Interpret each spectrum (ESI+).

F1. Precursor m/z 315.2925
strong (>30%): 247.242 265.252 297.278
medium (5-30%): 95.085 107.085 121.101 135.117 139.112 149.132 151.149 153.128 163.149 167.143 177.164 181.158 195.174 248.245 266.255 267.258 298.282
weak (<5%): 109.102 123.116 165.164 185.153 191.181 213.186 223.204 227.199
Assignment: [M+H]+ of C19H38O3; a weak lead is methyl 11-hydroxyoctadecanoate, CCCCCCCC(O)CCCCCCCCCC(=O)OC or something close to it. Class: Fatty Acyls. Estimated probability 0.53. RT = 712 s.
Candidates for C19H38O3 [M+H]+, with the chance of each: methyl 10-hydroxyoctadecanoate, CCCCCCCCC(O)CCCCCCCCC(=O)OC, p=0.15; methyl 11-hydroxyoctadecanoate, CCCCCCCC(O)CCCCCCCCCC(=O)OC, p=0.11; Methyl 12-hydroxyoctadecanoate, CCCCCCC(O)CCCCCCCCCCC(=O)OC, p=0.09; methyl 13-hydroxyoctadecanoate, CCCCCC(O)CCCCCCCCCCCC(=O)OC, p=0.09; methyl (9R)-9-hydroxyoctadecanoate, CCCCCCCCCC(O)CCCCCCCC(=O)OC, p=0.09; other, p=0.47
Peak assignments: m/z 297.278 C19H37O2+ (H2O lost); m/z 265.252 C18H33O+ (CH6O2 lost); m/z 247.242 C18H31+ (CH8O3 lost); m/z 227.199 C14H27O2+ (C5H12O lost); m/z 213.186 C13H25O2+; m/z 185.153 C11H21O2+; m/z 167.143 C11H19O+; m/z 165.164 C12H21+; m/z 163.149 C12H19+; m/z 153.128 C10H17O+; m/z 151.149 C11H19+; m/z 149.132 C11H17+; m/z 139.112 C9H15O+; m/z 135.117 C10H15+; m/z 123.116 C9H15+; m/z 121.101 C9H13+; m/z 109.102 C8H13+; m/z 107.085 C8H11+; m/z 95.085 C7H11+

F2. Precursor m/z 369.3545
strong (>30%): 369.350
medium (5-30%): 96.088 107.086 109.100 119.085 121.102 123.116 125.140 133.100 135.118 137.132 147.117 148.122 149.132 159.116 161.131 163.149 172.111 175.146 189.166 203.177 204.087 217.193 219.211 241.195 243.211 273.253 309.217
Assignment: Best ion formula, uncertain: C27H45+. Estimated probability 0.81. RT = 726 s.
Peak assignments: m/z 369.350 precursor; m/z 243.211 C18H27+; m/z 241.195 C18H25+; m/z 219.211 C16H27+; m/z 217.193 C16H25+; m/z 203.177 C15H23+; m/z 175.146 C13H19+; m/z 163.149 C12H19+; m/z 161.131 C12H17+; m/z 159.116 C12H15+; m/z 149.132 C11H17+; m/z 147.117 C11H15+; m/z 137.132 C10H17+; m/z 135.118 C10H15+; m/z 133.100 C10H13+; m/z 123.116 C9H15+; m/z 121.102 C9H13+; m/z 119.085 C9H11+; m/z 109.100 C8H13+; m/z 107.086 C8H11+

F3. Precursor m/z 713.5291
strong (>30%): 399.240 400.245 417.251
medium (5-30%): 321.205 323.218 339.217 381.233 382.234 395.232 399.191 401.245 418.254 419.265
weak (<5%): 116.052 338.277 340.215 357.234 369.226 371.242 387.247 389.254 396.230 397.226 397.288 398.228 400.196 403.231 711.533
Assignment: Ranked ion formulas (unconfirmed): C46H69N2O4+ (94% of fragment height). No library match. RT = 713 s

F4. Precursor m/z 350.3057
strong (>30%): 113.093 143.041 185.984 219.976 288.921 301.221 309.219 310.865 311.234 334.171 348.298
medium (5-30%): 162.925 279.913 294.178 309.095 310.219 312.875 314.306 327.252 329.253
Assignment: Best ion formula, uncertain: C22H40NO2+. A better scan would help confirm this. RT = 729 s

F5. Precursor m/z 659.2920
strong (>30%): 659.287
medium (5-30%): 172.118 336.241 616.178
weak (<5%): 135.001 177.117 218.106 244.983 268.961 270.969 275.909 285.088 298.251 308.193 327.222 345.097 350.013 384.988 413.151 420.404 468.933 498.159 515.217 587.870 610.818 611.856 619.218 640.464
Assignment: Best ion formula, uncertain: C33H50NaO8P2+. This ion alone may not settle the call. RT = 733 s

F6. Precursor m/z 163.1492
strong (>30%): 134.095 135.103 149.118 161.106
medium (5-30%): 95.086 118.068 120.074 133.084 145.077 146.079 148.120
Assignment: Losses from the precursor: C5H8 to 95.086. Low-mass fragments fit 95.086 C7H11+. No confident formula. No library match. RT = 714 s

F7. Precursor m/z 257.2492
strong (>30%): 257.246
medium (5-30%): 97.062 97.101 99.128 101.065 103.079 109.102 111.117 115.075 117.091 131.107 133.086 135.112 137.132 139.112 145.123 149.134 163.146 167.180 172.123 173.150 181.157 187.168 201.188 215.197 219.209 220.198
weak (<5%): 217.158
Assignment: The ion is C16H33O2+. RT = 740 s

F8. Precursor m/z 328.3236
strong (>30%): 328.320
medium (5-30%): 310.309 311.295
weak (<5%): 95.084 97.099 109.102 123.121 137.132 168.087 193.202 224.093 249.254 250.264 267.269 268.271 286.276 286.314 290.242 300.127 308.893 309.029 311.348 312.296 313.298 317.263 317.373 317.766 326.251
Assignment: [M+H]+ of C20H41NO2; a weak lead is NAE 18:0, CCCCCCCCCCCCCCCCCC(=O)NCCO or something close to it. Estimated probability 0.56. RT = 713 s.
Candidates for C20H41NO2 [M+H]+, with the chance of each: NAE 18:0, CCCCCCCCCCCCCCCCCC(=O)NCCO, p=0.56; other, p=0.44
Peak assignments: m/z 328.320 precursor; m/z 311.295 C20H39O2+ (NH3 lost); m/z 310.309 C20H40NO+ (H2O lost); m/z 286.276 C17H36NO2+ (C3H6 lost); m/z 267.269 C18H35O+ (C2H7NO lost); m/z 137.132 C10H17+; m/z 109.102 C8H13+; m/z 97.099 C7H13+; m/z 95.084 C7H11+

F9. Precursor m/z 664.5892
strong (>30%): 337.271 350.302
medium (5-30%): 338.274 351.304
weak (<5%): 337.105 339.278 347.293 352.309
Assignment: Tentatively the lipid Cer 39:0;O4 (C39H79NO5, [M+Na]+). Estimated probability 0.50. RT = 715 s

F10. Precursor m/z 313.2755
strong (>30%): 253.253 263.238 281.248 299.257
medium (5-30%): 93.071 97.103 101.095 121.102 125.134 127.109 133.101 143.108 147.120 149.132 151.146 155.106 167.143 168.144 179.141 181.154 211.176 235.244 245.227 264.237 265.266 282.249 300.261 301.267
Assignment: C19H37O3+; most likely C19H36O3 as [M+H]+. No structure assigned. Class: Fatty Acyls. Estimated probability 0.88. RT = 730 s.
Candidates for C19H36O3 [M+H]+, with the chance of each: Methyl 10-oxooctadecanoate, CCCCCCCCC(=O)CCCCCCCCC(=O)OC, p=0.44; other, p=0.56
Peak assignments: m/z 299.257 C18H35O3+ (CH2 lost); m/z 281.248 C18H33O2+ (CH4O lost); m/z 263.238 C18H31O+ (CH6O2 lost); m/z 253.253 C17H33O+ (C2H4O2 lost); m/z 245.227 C18H29+ (CH8O3 lost); m/z 167.143 C11H19O+; m/z 155.106 C9H15O2+; m/z 151.146 C11H19+; m/z 149.132 C11H17+; m/z 143.108 C8H15O2+; m/z 133.101 C10H13+; m/z 125.134 C9H17+; m/z 121.102 C9H13+; m/z 101.095 C6H13O+; m/z 93.071 C7H9+

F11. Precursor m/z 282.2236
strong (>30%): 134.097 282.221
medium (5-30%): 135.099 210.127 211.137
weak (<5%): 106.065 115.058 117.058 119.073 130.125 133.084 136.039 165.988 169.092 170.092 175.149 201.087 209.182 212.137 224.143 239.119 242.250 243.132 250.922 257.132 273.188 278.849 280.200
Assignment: [M+H]+ of C20H27N, probably DBDPA, CC(C)(C)c1ccc(Nc2ccc(C(C)(C)C)cc2)cc1. A better scan would help confirm this. Estimated probability 0.74. RT = 734 s.
Candidates for C20H27N [M+H]+, with the chance of each: DBDPA, CC(C)(C)c1ccc(Nc2ccc(C(C)(C)C)cc2)cc1, p=0.74; other, p=0.26
Peak assignments: m/z 282.221 precursor; m/z 224.143 C16H18N+ from *c1ccc(Nc2ccc(C(C)(C)C)cc2)cc1; m/z 210.127 C15H16N+ (C5H12 lost); m/z 134.097 C9H12N+

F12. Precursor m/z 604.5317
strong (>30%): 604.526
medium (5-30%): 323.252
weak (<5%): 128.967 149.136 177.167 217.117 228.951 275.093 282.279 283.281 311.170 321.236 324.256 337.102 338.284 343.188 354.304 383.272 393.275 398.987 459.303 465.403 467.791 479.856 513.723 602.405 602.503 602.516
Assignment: The ion is C36H71NNaO4+. This ion alone may not settle the call. RT = 740 s

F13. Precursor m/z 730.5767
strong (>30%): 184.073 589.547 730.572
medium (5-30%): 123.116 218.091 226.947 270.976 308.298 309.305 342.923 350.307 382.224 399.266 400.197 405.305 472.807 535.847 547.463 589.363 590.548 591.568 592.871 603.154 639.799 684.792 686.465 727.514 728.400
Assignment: Best ion formula, uncertain: C41H81NO7P+. Estimated probability 0.57. RT = 725 s.
Peak assignments: m/z 730.572 precursor; m/z 350.307 C22H40NO2+; m/z 218.091 C9H17NO3P+; m/z 184.073 C5H15NO4P+; m/z 123.116 C9H15+

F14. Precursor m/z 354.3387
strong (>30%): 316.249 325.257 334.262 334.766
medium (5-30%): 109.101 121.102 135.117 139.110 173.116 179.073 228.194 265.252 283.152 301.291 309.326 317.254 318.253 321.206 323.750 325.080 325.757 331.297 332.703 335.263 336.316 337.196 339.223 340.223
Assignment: Best ion formula, uncertain: C22H44NO2+. A better scan would help confirm this. Some main peaks are unassigned, so the spectrum may be mixed. RT = 711 s

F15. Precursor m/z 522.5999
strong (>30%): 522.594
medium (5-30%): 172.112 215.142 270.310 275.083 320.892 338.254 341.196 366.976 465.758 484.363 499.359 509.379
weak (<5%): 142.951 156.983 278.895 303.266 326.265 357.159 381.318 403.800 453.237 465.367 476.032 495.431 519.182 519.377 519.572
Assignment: Best ion formula, uncertain: C36H76N+. RT = 725 s

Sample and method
Source: Fusobacterium nucleatum
Acquired on: maXis
Material: biofilm extract
Dataset: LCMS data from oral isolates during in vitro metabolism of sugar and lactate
Keywords: oral bacteria
